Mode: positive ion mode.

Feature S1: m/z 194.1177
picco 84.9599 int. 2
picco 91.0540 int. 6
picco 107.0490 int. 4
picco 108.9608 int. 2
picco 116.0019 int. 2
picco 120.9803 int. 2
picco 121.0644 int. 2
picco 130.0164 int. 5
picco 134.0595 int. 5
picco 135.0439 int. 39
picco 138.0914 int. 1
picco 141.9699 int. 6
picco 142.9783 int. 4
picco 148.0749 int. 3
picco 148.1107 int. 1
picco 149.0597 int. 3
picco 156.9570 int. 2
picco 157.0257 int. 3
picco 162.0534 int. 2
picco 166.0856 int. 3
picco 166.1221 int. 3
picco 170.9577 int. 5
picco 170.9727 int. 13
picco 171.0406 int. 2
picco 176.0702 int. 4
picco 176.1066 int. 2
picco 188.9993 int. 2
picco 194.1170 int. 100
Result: C11H16NO2+; most likely C11H15NO2 as [M+H]+. No structure assigned. Estimated probability 0.84. Retention time: 0.7 min.
Peak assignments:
  194.1170 = C11H16NO2+ (precursor)
  176.1066 = C11H14NO+ (loss of H2O)
  166.1221 = C10H16NO+ (loss of CO)
  166.0856 = C9H12NO2+ (loss of C2H4)
  149.0597 = C9H9O2+ (loss of C2H7N)
  148.0749 = C9H10NO+ (loss of C2H6O)
  135.0439 = C8H7O2+ (loss of C3H9N)
  134.0595 = C8H8NO+ (loss of C3H8O)
  121.0644 = C8H9O+ (loss of C3H7NO)
  107.0490 = C7H7O+ (loss of C4H9NO)
  91.0540 = C7H7+

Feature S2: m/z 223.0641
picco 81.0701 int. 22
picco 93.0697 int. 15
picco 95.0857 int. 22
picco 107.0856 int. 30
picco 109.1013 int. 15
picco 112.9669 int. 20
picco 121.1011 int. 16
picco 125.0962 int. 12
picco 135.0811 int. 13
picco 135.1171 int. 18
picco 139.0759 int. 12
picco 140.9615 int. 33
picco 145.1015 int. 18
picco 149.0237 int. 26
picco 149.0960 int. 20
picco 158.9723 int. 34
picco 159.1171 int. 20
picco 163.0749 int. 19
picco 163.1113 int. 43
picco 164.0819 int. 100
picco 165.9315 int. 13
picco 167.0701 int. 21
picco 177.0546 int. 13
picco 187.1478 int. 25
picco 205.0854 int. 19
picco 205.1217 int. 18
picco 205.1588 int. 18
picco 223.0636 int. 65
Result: Low-mass fragments fit 149.0960 C10H13O+, 135.0811 C9H11O+, 125.0962 C8H13O+, 107.0856 C8H11+, 95.0857 C7H11+, 93.0697 C7H9+, 81.0701 C6H9+. Retention time: 9.9 min.

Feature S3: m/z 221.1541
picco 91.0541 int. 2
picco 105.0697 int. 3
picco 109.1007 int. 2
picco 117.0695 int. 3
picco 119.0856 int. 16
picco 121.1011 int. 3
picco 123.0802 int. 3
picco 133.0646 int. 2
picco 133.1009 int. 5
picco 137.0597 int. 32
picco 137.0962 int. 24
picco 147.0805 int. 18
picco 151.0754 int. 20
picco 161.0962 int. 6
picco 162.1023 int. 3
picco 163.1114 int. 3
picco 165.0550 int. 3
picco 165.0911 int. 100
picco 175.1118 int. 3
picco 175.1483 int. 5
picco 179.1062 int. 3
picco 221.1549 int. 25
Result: [M+H]+ of C14H20O2; best candidate, uncertain: 2,6-Di-tert-butyl-1,4-benzoquinone, CC(C)(C)C1=CC(=O)C=C(C(C)(C)C)C1=O. Estimated probability 0.63. Retention time: 10.2 min.
Peak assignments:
  221.1549 = C14H21O2+ (precursor)
  175.1483 = C13H19+ (loss of CH2O2)
  165.0911 = C10H13O2+ (loss of C4H8)
  161.0962 = C11H13O+ (loss of C3H8O)
  151.0754 = C9H11O2+ (loss of C5H10)
  147.0805 = C10H11O+ (loss of C4H10O)
  137.0962 = C9H13O+ (loss of C5H8O)
  137.0597 = C8H9O2+ (loss of C6H12)
  133.1009 = C10H13+ (loss of C4H8O2)
  119.0856 = C9H11+
Ranked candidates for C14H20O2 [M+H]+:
  2,6-Di-tert-butyl-1,4-benzoquinone, CC(C)(C)C1=CC(=O)C=C(C(C)(C)C)C1=O (0.63)
  CC(C)(C)C1=CC(=O)C(C(C)(C)C)=CC1=O (0.07)
  2,2,5,7,8-Pentamethyl-6-chromanol, Cc1c(C)c2c(c(C)c1O)CCC(C)(C)O2 (0.06)
  2,6-di(butan-2-yl)cyclohexa-2,5-diene-1,4-dione, CCC(C)C1=CC(=O)C=C(C(C)CC)C1=O (0.04)
  not listed (0.20)

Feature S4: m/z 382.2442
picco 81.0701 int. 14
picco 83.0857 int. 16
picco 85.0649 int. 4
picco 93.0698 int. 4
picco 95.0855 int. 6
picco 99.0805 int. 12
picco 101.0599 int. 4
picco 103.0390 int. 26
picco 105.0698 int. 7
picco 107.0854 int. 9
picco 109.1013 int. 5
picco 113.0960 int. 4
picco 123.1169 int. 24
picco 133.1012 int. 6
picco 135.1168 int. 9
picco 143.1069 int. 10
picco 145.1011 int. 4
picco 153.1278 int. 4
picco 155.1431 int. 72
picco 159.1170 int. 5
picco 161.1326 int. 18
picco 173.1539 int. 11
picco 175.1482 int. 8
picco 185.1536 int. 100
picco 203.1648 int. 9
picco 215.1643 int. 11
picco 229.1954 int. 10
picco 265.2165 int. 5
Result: C17H36NO8+; most likely C17H32O8 as [M+NH4]+. No structure assigned. Estimated probability 0.85. Retention time: 10.6 min.
Peak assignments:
  215.1643 = C12H23O3+
  203.1648 = C11H23O3+
  185.1536 = C11H21O2+
  175.1482 = C13H19+
  173.1539 = C10H21O2+
  161.1326 = C12H17+
  159.1170 = C12H15+
  155.1431 = C10H19O+
  145.1011 = C11H13+
  143.1069 = C8H15O2+
  135.1168 = C10H15+
  133.1012 = C10H13+
  123.1169 = C9H15+
  113.0960 = C7H13O+
  109.1013 = C8H13+
  107.0854 = C8H11+
  105.0698 = C8H9+
  103.0390 = C4H7O3+
  99.0805 = C6H11O+
  95.0855 = C7H11+
  85.0649 = C5H9O+
  83.0857 = C6H11+
  81.0701 = C6H9+

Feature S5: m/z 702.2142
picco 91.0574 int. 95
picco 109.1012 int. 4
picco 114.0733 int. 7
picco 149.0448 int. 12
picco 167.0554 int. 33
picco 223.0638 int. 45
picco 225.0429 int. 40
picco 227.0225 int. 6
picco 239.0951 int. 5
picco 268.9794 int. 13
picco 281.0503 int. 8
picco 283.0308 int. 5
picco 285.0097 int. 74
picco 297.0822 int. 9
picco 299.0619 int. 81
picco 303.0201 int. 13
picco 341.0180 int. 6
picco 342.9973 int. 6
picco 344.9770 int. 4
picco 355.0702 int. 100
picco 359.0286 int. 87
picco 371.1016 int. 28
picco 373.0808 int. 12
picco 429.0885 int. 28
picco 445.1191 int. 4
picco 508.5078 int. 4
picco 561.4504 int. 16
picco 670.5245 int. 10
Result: Likely siloxane background ion. Estimated probability 0.95. Retention time: 10.9 min.

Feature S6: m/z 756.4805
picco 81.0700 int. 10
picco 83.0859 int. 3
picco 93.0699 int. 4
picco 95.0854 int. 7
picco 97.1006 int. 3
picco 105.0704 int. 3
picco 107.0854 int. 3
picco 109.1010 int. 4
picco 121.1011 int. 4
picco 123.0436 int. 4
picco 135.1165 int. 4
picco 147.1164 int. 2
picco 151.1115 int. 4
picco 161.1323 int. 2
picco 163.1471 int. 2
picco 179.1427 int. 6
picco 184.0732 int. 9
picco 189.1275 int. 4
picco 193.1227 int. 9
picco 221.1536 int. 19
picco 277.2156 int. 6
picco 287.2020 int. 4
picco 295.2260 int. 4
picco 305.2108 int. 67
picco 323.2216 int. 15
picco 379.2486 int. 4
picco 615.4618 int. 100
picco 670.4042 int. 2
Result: Ion formula probably C40H71NO10P+. Estimated probability 0.63. Retention time: 10.9 min.
Peak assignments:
  615.4618 = C38H63O6+
  379.2486 = C22H35O5+
  323.2216 = C19H31O4+
  305.2108 = C19H29O3+
  287.2020 = C19H27O2+
  277.2156 = C18H29O2+
  221.1536 = C14H21O2+
  193.1227 = C12H17O2+
  189.1275 = C13H17O+
  184.0732 = C5H15NO4P+
  179.1427 = C12H19O+
  123.0436 = C7H7O2+
  95.0854 = C7H11+
  81.0700 = C6H9+

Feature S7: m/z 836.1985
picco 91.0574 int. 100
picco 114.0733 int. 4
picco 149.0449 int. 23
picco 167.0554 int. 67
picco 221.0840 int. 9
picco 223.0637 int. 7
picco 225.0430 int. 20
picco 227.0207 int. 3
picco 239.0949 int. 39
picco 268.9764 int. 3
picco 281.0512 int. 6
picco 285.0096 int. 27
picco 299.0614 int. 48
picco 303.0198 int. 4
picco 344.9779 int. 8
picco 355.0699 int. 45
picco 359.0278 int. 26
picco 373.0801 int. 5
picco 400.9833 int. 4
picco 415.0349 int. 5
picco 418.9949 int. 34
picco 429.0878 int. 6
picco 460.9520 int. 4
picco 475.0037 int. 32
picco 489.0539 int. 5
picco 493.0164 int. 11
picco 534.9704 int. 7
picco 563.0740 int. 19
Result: Likely siloxane background ion. Estimated probability 0.95. Retention time: 11.0 min.

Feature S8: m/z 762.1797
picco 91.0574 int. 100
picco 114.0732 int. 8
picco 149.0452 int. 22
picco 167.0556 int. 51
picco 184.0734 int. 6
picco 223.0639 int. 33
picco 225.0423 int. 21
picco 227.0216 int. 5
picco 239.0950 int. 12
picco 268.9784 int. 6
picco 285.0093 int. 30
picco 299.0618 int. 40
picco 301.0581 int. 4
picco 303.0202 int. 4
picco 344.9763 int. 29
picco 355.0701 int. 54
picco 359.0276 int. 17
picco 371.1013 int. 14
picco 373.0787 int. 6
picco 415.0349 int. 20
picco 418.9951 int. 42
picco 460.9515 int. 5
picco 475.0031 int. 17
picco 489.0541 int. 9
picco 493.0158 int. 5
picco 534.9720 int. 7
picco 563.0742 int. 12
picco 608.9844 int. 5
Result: Likely siloxane background ion. Estimated probability 0.95. Retention time: 11.0 min.

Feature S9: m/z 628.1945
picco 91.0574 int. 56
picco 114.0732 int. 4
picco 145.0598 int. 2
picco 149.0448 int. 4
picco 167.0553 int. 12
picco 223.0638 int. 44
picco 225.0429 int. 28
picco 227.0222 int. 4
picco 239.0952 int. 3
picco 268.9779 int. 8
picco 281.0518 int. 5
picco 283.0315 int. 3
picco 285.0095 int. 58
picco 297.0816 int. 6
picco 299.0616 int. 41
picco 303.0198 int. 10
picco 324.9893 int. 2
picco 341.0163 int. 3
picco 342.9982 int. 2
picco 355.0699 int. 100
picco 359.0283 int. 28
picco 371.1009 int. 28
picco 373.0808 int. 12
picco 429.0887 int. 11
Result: Likely siloxane background ion. Estimated probability 0.95. Retention time: 11.1 min.

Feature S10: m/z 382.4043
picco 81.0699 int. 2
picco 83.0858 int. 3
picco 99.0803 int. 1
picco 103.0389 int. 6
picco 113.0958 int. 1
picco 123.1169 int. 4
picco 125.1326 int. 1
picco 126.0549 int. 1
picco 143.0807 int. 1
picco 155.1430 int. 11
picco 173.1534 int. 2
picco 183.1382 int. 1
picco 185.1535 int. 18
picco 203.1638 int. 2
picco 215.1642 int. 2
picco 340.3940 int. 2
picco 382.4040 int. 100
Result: Ion formula probably C25H52NO+. Retention time: 11.1 min.

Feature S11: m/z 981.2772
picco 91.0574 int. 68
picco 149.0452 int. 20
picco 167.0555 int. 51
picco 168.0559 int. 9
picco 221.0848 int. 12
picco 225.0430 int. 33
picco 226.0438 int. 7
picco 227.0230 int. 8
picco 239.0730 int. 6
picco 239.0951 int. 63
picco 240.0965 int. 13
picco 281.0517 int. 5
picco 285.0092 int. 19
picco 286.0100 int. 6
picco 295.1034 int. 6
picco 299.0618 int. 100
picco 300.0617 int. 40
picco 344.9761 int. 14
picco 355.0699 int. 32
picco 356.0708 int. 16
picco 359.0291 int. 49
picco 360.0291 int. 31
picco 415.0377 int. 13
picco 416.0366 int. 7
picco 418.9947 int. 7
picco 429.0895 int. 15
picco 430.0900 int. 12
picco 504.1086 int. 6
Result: Likely siloxane background ion. Estimated probability 0.95. Retention time: 11.1 min.

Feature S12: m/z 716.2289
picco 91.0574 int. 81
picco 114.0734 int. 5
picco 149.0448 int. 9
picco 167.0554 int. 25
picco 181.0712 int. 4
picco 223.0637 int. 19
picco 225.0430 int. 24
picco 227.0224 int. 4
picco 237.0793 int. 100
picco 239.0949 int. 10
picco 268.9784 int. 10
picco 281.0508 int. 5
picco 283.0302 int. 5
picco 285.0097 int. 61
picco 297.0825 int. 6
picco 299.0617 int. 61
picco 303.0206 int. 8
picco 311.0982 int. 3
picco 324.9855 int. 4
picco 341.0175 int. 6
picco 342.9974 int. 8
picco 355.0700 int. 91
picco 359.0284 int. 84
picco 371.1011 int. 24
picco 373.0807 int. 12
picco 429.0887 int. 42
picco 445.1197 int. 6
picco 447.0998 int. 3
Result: Likely siloxane background ion. Estimated probability 0.95. Retention time: 11.2 min.

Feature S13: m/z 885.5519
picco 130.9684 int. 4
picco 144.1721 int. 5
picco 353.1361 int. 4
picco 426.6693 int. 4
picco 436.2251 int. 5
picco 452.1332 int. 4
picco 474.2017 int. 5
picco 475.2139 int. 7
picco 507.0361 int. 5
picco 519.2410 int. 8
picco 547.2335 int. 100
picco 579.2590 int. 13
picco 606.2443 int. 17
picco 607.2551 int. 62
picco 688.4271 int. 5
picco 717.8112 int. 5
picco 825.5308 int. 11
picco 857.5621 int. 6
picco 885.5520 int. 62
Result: Tentatively Pheophytin-b, C=Cc1c(C)c2cc3nc(c4c5[nH]c(cc6nc(cc1[nH]2)C(C=O)=C6CC)c(C)c5C(=O)C4C(=O)OC)C(CCC(=O)OCC=C(C)CCCC(C)CCCC(C)CCCC(C)C)C3C or a related isomer (C55H72N4O6, [M+H]+). Likely class: Tetrapyrroles and derivatives. Estimated probability 0.64. Retention time: 11.3 min.
Peak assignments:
  885.5520 = C55H73N4O6+ (precursor)
  825.5308 = C53H69N4O4+ (loss of C2H4O2)
  607.2551 = C35H35N4O6+
  606.2443 = C35H34N4O6+•
  579.2590 = C34H35N4O5+
  547.2335 = C33H31N4O4+
  474.2017 = C27H28N3O5+
Ranked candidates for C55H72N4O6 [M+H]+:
  Pheophytin-b, C=Cc1c(C)c2cc3nc(c4c5[nH]c(cc6nc(cc1[nH]2)C(C=O)=C6CC)c(C)c5C(=O)C4C(=O)OC)C(CCC(=O)OCC=C(C)CCCC(C)CCCC(C)CCCC(C)C)C3C (0.64)
  not listed (0.36)

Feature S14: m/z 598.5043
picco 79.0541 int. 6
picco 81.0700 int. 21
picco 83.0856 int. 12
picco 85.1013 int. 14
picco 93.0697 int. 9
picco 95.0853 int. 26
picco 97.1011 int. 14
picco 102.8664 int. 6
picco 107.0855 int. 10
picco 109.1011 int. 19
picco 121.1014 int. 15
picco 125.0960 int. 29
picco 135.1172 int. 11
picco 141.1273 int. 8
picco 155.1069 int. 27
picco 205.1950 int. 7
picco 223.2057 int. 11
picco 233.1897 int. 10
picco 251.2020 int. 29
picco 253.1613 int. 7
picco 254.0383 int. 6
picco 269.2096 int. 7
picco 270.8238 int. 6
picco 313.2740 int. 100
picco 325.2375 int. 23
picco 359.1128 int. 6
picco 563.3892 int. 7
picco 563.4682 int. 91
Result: Ion formula probably C35H68NO6+. Retention time: 11.4 min.
Peak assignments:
  563.4682 = C35H63O5+ (loss of H2O + NH3)
  325.2375 = C19H33O4+
  313.2740 = C19H37O3+
  233.1897 = C16H25O+
  223.2057 = C15H27O+
  205.1950 = C15H25+
  155.1069 = C9H15O2+
  141.1273 = C9H17O+
  135.1172 = C10H15+
  125.0960 = C8H13O+
  121.1014 = C9H13+
  109.1011 = C8H13+
  107.0855 = C8H11+
  97.1011 = C7H13+
  95.0853 = C7H11+
  93.0697 = C7H9+
  85.1013 = C6H13+
  83.0856 = C6H11+
  81.0700 = C6H9+
  79.0541 = C6H7+

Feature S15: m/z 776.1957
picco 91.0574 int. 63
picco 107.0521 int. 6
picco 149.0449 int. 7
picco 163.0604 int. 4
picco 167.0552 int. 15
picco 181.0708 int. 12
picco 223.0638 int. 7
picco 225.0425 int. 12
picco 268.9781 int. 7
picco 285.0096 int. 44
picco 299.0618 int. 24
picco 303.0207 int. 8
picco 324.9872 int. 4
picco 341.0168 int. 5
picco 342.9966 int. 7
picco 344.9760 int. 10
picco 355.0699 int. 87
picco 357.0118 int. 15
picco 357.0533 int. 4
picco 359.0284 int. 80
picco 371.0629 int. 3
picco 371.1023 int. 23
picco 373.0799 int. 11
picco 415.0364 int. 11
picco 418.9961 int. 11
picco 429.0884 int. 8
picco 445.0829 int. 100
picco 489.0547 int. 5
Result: Likely siloxane background ion. Estimated probability 0.95. Retention time: 11.5 min.

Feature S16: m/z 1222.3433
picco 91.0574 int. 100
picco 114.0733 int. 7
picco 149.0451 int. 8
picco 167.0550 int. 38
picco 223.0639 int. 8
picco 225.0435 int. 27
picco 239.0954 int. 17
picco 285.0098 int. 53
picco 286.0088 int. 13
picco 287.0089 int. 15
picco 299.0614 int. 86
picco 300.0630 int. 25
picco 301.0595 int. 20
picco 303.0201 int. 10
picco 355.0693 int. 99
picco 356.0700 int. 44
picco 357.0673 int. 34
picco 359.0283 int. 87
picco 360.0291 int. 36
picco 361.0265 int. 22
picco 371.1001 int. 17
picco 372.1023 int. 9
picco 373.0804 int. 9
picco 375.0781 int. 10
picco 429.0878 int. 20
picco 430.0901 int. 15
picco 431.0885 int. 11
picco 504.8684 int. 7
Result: Likely siloxane background ion. Estimated probability 0.95. Retention time: 11.5 min.

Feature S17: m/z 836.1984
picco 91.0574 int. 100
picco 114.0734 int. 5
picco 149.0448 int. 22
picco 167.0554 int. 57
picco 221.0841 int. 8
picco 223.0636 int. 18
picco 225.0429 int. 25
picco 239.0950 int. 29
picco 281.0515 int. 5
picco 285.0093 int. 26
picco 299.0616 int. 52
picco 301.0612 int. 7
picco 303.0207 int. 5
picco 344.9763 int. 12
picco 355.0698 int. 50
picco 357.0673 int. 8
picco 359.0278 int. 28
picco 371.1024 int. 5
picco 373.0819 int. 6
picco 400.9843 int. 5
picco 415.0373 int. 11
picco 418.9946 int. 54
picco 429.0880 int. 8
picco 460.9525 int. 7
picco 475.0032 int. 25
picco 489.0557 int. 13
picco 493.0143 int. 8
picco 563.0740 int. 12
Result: Likely siloxane background ion. Estimated probability 0.95. Retention time: 11.5 min.

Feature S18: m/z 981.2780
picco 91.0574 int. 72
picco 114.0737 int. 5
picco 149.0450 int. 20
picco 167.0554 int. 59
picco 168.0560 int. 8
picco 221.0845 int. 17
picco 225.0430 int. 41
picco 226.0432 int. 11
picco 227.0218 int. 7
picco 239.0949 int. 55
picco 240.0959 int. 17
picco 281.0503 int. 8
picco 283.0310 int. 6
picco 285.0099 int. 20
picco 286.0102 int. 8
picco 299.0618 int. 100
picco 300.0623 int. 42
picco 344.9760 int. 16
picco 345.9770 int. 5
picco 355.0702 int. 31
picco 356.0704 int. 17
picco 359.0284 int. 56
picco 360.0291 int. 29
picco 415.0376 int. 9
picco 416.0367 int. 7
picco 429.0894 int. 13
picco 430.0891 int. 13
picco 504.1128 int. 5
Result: Likely siloxane background ion. Estimated probability 0.95. Retention time: 11.5 min.

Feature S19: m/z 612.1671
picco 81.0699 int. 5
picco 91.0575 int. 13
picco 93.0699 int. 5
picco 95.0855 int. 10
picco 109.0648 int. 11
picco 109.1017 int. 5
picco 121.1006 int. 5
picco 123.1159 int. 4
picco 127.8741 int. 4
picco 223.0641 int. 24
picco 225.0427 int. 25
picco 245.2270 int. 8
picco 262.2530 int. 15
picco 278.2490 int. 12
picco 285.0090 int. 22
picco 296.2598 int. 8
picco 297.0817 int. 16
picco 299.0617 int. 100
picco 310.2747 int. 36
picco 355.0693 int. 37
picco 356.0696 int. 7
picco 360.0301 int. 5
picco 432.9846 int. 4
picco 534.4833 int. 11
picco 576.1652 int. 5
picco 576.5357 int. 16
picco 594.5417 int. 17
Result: Low-mass fragments fit 109.0648 C7H9O+, 95.0855 C7H11+. Retention time: 11.5 min.

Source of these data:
Instrument: Q Exactive
Run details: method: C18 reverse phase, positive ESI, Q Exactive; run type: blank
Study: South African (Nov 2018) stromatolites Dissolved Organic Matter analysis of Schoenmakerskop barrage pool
